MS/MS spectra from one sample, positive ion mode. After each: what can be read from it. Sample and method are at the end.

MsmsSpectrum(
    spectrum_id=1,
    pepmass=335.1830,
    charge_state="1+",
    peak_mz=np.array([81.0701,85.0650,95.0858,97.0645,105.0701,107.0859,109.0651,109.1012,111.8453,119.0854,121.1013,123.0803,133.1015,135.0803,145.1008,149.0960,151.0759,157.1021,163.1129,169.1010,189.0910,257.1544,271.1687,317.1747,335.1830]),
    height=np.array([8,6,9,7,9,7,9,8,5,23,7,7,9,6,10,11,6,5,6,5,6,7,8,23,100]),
    ion=["C6H9+","C5H9O+","C7H11+","C6H9O+","C8H9+","C8H11+","C7H9O+","C8H13+","","C9H11+","C9H13+","C8H11O+","C10H13+","C9H11O+","C11H13+","C10H13O+","C9H11O2+","C12H13+","C11H15O+","C13H13+","C12H13O2+","C17H21O2+ (loss of C2H6O3)","C18H23O2+ (loss of CH2O2 + H2O)","C19H25O4+ (loss of H2O)","C19H27O5+ precursor"]
)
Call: Tentative composition C19H27O5+. A better scan would help confirm this. Confidence 0.89. Retention 493 s.

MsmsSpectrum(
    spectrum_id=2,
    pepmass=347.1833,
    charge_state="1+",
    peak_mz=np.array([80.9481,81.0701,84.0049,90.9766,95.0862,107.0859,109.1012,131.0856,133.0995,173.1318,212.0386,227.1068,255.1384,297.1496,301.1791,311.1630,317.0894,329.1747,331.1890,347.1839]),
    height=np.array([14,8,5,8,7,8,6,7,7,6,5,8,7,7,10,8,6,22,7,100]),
    ion=["","C6H9+","","","C7H11+","C8H11+","C8H13+","C10H11+","","C13H17+","","C15H15O2+","C17H19O2+ (loss of C3H8O3)","C19H21O3+ (loss of CH6O2)","C19H25O3+ (loss of CH2O2)","C20H23O3+ (loss of 2 H2O)","","C20H25O4+ (loss of H2O)","","C20H27O5+ precursor"]
)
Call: Tentative composition C20H27O5+. Confidence 0.79. Retention 489 s.

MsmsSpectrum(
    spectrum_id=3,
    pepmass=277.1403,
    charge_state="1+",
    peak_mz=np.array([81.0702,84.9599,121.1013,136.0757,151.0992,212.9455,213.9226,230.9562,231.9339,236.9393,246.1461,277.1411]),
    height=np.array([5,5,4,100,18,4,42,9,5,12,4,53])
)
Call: Tentative composition C14H22NaO4+. This spectrum alone may not be enough to confirm it. Some main peaks are unassigned, so the spectrum may be mixed. Retention 479 s.

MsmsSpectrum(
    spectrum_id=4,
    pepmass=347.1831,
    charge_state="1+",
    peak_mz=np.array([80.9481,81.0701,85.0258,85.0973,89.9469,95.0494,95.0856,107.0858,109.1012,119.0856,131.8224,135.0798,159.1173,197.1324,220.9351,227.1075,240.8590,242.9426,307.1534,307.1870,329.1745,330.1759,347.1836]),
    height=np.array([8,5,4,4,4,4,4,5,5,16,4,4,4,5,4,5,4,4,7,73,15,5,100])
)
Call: The ion is C20H27O5+. A better scan would help confirm this. Retention 484 s.

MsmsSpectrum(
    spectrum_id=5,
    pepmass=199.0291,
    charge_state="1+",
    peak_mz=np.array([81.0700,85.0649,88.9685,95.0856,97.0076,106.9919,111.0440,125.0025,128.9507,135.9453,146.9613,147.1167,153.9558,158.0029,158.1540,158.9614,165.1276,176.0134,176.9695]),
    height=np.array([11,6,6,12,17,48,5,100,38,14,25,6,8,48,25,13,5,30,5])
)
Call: Likely iron adduct ion: FeC7H13NO2+. A better scan would help confirm this. Confidence 0.95. Retention 485 s.

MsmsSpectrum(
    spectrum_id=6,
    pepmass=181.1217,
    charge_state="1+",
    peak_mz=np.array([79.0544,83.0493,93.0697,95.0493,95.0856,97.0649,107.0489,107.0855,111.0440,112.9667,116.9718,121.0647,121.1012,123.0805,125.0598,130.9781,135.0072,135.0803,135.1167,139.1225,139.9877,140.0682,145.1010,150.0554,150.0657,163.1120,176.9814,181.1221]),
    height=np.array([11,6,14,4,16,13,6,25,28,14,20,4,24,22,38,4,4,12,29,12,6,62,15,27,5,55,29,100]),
    ion=["C6H7+","C5H7O+ (loss of C6H10O)","C7H9+ (loss of C4H8O2)","C6H7O+ (loss of C5H10O)","C7H11+ (loss of C4H6O2)","C6H9O+ (loss of C5H8O)","C7H7O+ (loss of C4H10O)","C8H11+ (loss of C3H6O2)","C6H7O2+ (loss of C5H10)","","","C8H9O+ (loss of C3H8O)","C9H13+ (loss of C2H4O2)","C8H11O+ (loss of C3H6O)","C7H9O2+ (loss of C4H8)","","","C9H11O+ (loss of C2H6O)","C10H15+ (loss of CH2O2)","","","","C11H13+ (loss of 2 H2O)","","","C11H15O+ (loss of H2O)","","C11H17O2+ precursor"]
)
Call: Ion C11H17O2+, likely [M+H]+ of C11H16O2; structure open. Confidence 0.76. Retention 482 s.

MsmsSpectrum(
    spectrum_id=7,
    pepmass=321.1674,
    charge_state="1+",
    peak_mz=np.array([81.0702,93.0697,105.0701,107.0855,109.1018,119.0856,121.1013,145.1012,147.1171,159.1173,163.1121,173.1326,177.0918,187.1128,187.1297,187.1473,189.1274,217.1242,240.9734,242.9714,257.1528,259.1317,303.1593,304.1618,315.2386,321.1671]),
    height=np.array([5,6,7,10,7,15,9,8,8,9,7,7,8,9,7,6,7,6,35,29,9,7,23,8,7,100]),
    ion=["C6H9+","C7H9+","C8H9+","C8H11+","C8H13+","C9H11+","C9H13+","C11H13+","C11H15+","C12H15+","C11H15O+","C13H17+","C11H13O2+","C13H15O+","","C14H19+","C13H17O+","","","","C17H21O2+ (loss of CH2O2 + H2O)","C16H19O3+ (loss of C2H6O2)","C18H23O4+ (loss of H2O)","","","C18H25O5+ precursor"]
)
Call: Tentative composition C18H25O5+. A better scan would help confirm this. Confidence 0.78. Retention 479 s.

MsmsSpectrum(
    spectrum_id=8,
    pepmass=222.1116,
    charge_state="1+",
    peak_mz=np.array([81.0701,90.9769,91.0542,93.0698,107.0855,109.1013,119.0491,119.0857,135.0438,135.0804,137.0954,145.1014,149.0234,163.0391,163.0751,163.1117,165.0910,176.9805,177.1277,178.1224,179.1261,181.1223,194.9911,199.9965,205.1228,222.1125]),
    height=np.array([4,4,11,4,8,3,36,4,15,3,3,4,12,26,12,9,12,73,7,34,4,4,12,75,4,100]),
    ion=["C6H9+","","C7H7+","C7H9+","C8H11+","C8H13+","C8H7O+","C9H11+","C8H7O2+ (loss of C4H9NO)","C9H11O+ (loss of C3H5NO2)","C9H13O+ (loss of C3H3NO2)","C11H13+ (loss of CH3NO3)","C8H5O3+ (loss of C4H11N)","C9H7O3+ (loss of C3H9N)","C10H11O2+ (loss of C2H5NO)","C11H15O+ (loss of CHNO2)","C10H13O2+ (loss of C2H3NO)","","","C11H16NO+ (loss of CO2)","","","","","","C12H16NO3+ precursor"]
)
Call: Tentative composition C12H16NO3+. Confidence 0.79. Retention 484 s.

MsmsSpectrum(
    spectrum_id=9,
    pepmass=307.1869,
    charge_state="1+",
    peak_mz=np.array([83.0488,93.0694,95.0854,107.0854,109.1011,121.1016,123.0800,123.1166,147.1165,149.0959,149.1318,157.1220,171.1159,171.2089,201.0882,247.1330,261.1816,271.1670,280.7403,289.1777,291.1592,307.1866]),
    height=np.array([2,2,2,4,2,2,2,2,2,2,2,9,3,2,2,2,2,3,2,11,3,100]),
    ion=["C5H7O+","C7H9+","C7H11+","C8H11+","C8H13+","C9H13+","C8H11O+","C9H15+","C11H15+","C10H13O+","C11H17+","C9H17O2+","C13H15+","","","","C15H26NaO2+ (loss of CH2O2)","","","C16H26NaO3+ (loss of H2O)","","C16H28NaO4+ precursor"]
)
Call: Tentative composition C16H28NaO4+. Confidence 0.64. Retention 483 s.

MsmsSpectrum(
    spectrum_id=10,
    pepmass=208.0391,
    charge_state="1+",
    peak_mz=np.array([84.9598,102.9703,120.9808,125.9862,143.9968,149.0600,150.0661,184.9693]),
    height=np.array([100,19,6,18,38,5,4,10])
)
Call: Likely calcium adduct ion: CaC7H10N3O2+. Confidence 0.80. Retention 484 s.

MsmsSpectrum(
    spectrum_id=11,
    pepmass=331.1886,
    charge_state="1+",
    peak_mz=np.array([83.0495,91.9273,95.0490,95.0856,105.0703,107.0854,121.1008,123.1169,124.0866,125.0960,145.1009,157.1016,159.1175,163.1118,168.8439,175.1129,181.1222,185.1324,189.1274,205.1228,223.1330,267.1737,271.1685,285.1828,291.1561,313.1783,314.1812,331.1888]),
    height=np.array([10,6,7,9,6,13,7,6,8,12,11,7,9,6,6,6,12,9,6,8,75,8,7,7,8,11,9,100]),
    ion=["C5H7O+","","C6H7O+","C7H11+","C8H9+","C8H11+","C9H13+","C9H15+","","C8H13O+","C11H13+","C12H13+","C12H15+","C11H15O+","","C12H15O+","C11H17O2+","C14H17+","C13H17O+","C13H17O2+","C13H19O3+","C19H23O+ (loss of CH2O2 + H2O)","C18H23O2+ (loss of C2H4O2)","","","C20H25O3+ (loss of H2O)","","C20H27O4+ precursor"]
)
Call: Ion C20H27O4+, likely [M+H]+ of C20H26O4; structure open. Confidence 0.72. Retention 493 s.

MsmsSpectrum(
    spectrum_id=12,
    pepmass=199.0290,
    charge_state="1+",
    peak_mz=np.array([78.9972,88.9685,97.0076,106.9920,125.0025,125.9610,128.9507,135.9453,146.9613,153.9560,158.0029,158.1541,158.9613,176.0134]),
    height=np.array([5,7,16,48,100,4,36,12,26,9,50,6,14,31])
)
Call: Likely iron adduct ion: FeC7H13NO2+. A better scan would help confirm this. Confidence 0.95. Retention 491 s.

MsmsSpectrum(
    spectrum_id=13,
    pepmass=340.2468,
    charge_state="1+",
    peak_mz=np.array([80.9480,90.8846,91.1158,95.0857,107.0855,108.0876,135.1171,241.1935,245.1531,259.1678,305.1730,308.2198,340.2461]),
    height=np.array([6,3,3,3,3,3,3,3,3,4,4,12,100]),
    ion=["","","","C7H11+","C8H11+","","C10H15+","C18H25+ (loss of CH9NO4)","C16H21O2+ (loss of C3H13NO2)","C17H23O2+ (loss of C2H11NO2)","","C18H30NO3+ (loss of CH4O)","C19H34NO4+ precursor"]
)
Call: Tentative composition C19H34NO4+. Confidence 0.64. Retention 490 s.
Structure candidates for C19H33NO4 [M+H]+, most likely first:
- 5% COC1CC(CC2C3CC4OCOC4CC3CCN2C)CCC1O
- 4% COC1CC2C(CCN3CC4C(CCC(O)C4OC)CC23)CC1O
- 4% COC1CC2CCN3CC4C(CCC(O)C4OC)CC3C2CC1O
- 87% not listed

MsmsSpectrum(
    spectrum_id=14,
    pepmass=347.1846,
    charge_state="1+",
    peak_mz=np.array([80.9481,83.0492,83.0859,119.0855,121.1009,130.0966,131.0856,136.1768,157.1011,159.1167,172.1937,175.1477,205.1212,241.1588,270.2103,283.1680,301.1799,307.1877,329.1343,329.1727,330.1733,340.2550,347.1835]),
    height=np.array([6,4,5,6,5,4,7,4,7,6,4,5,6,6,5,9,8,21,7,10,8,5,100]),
    ion=["","C5H7O+","C6H11+","C9H11+","C9H13+","","C10H11+","","C12H13+","C12H15+","","C13H19+","C13H17O2+","C17H21O+","","C19H23O2+ (loss of CH2O2 + H2O)","C19H25O3+ (loss of CH2O2)","","","C20H25O4+ (loss of H2O)","","","C20H27O5+ precursor"]
)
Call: The ion is C20H27O5+. Confidence 0.97. Retention 478 s.

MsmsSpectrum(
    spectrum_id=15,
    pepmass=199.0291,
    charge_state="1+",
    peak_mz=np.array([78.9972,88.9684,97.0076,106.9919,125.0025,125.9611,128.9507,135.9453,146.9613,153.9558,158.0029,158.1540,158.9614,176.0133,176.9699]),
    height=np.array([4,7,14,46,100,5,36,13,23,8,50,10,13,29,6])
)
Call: Likely iron adduct ion: FeC7H13NO2+. A better scan would help confirm this. Confidence 0.95. Retention 479 s.

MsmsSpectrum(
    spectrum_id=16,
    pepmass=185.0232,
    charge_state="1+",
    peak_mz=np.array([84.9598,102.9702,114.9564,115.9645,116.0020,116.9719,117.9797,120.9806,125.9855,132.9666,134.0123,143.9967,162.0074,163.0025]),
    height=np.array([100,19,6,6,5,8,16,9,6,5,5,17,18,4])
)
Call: Likely calcium adduct ion: CaC5H9N2O3+. Confidence 0.93. Retention 487 s.

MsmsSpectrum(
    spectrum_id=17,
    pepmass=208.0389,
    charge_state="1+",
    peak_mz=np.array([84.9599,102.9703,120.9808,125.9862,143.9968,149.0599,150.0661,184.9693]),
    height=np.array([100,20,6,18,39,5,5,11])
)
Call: Likely calcium adduct ion: CaC7H10N3O2+. Confidence 0.80. Retention 490 s.

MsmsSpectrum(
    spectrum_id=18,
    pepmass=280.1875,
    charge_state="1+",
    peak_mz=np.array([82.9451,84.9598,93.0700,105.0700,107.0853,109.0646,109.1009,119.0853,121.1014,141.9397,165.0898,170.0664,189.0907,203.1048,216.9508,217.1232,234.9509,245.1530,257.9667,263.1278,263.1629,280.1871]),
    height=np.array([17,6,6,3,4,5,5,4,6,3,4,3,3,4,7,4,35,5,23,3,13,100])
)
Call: The ion is C14H27NNaO3+. A better scan would help confirm this. Retention 487 s.

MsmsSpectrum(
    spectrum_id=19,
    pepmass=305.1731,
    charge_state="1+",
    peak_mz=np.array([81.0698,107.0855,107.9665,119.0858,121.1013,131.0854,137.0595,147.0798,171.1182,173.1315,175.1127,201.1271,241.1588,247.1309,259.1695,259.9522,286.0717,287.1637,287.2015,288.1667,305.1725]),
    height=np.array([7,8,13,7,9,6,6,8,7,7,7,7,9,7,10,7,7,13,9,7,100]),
    ion=["C6H9+","C8H11+","","C9H11+","C9H13+","C10H11+","C8H9O2+","C10H11O+","","C13H17+","C12H15O+","C14H17O+","C17H21O+ (loss of CH2O2 + H2O)","","C17H23O2+ (loss of CH2O2)","","","C18H23O3+ (loss of H2O)","","","C18H25O4+ precursor"]
)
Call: Tentative composition C18H25O4+. Confidence 0.81. Retention 493 s.

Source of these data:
Source given for the study: environmental samples
Instrument: Q Exactive
Preparation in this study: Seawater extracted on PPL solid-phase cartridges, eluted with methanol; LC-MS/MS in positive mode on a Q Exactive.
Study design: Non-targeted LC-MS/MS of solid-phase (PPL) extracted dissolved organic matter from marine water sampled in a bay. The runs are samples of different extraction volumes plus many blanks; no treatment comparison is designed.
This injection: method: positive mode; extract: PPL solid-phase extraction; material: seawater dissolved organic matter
Dataset: Marine DOM Hawaii K-Bay Survey
Keywords: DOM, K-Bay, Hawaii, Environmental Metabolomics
